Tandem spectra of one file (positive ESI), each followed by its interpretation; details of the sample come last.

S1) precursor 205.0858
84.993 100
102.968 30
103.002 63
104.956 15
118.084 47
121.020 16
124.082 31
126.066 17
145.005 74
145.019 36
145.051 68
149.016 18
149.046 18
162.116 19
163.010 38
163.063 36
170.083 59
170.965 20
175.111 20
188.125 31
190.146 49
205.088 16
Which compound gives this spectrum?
Unknown. Retention time: 0.2 min.

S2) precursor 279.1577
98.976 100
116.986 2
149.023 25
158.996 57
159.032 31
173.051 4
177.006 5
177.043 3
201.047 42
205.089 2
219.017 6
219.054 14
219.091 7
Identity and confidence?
Likely calcium adduct ion: CaC10H27N2O4+. Confidence 0.73. Retention time: 0.1 min.

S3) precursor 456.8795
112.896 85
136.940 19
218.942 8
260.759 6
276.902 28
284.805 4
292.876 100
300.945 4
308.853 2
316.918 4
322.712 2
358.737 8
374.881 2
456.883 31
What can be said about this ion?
Reads as inorganic or metal-containing ion. Confidence 0.80. Retention time: 0.4 min.

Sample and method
Sample origin: Homo sapiens
Study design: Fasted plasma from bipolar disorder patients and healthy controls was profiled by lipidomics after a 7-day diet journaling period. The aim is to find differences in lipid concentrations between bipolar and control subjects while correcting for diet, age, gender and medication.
Method: positive mode QTOF
Material: fasted plasma
Clinical group: bipolar disorder (type I)
Data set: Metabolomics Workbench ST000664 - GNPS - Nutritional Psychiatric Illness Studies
